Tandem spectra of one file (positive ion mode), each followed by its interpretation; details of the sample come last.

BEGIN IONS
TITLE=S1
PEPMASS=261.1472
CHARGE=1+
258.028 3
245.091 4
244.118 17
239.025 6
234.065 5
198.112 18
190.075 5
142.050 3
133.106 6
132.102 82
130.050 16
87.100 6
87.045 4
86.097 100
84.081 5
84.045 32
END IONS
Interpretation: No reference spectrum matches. No formula scored well. Fragments with one fitting formula: 86.097 C5H12N+, 84.081 C5H10N+, 84.045 C4H6NO+. RT = 1.2 min

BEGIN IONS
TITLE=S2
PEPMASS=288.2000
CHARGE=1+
244.206 9
244.154 19
243.174 12
229.158 9
216.210 13
184.135 10
175.119 45 C6H15N4O2+
156.115 10
144.103 9
130.088 12
130.050 16 C5H8NO3+
129.102 34 C6H13N2O+
116.072 10
103.124 9
86.097 100 C5H12N+
85.066 13
84.081 35 C5H10N+
84.046 15
END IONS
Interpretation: [M+H]+ of C12H25N5O3; a weak lead is isoleucylarginine, CCC(C)C(N)C(=O)NC(CCCN=C(N)N)C(=O)O or something close to it. Confidence 0.54. RT = 1.3 min.
Candidates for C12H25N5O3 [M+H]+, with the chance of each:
LR dipeptide, CC(C)CC(N)C(=O)NC(CCCN=C(N)N)C(=O)O, p=12%
isoleucylarginine, CCC(C)C(N)C(=O)NC(CCCN=C(N)N)C(=O)O, p=10%
not listed, p=78%

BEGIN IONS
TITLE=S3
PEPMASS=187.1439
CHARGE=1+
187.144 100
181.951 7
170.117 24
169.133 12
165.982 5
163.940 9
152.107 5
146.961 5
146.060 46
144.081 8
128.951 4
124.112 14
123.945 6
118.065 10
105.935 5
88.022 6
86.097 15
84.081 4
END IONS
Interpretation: Ion formula probably C9H19N2O2+. May be an in-source fragment. RT = 1.2 min

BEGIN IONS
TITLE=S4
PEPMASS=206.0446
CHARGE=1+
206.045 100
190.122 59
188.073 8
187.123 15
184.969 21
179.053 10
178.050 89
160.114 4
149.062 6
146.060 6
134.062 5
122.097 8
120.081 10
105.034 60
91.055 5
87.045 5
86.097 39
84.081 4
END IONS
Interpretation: Ion C10H8NO4+, likely [M+H]+ of C10H7NO4; structure open. RT = 1.3 min

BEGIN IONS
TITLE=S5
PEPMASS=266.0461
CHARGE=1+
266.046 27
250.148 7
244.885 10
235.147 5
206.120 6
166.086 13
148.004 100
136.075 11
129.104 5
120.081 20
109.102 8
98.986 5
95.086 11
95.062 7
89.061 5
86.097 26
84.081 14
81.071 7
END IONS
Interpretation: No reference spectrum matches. No formula scored well. Fragments with one fitting formula: 86.097 C5H12N+, 84.081 C5H10N+. RT = 1.2 min

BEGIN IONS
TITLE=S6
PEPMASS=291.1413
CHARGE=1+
291.141 64 C11H24NaO7+ (precursor)
273.094 4
260.118 14
259.115 100 C10H20NaO6+ (loss of CH4O)
247.111 4
232.157 3
182.081 5
136.076 7
86.097 7
84.046 4
END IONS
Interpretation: Ion formula probably C11H24NaO7+. Another ion of the same compound would help confirm this. Confidence 0.60. RT = 1.3 min

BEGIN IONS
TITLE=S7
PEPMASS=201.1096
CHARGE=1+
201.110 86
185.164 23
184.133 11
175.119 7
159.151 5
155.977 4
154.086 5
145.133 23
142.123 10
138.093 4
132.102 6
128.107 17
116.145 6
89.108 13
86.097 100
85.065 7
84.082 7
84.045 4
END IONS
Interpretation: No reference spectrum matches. No formula scored well. RT = 1.3 min

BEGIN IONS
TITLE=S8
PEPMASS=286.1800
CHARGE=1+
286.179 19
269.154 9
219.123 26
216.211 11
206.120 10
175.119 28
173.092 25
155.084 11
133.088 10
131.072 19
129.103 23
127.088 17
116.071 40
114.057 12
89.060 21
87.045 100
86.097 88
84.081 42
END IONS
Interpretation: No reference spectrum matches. Ranked ion formulas (unconfirmed): C18H24NO2+, score 0.57. Top candidate: [M+H]+ of C18H23NO2. If C18H24NO2+: fragments: 269.154 C18H21O2+, 116.071 C5H10NO2+, 87.045 C4H7O2+, 86.097 C5H12N+, 84.081 C5H10N+. RT = 1.3 min

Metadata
Species: Homo sapiens
Mass spectrometer: Q Exactive
Preparation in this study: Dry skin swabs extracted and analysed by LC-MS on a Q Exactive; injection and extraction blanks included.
Time: 16 days since placement
Material: skin swab, left hip (dry swab)
Clinical group: post rupture
Study: Swabs from Forensics Body Decomposition Project
MassIVE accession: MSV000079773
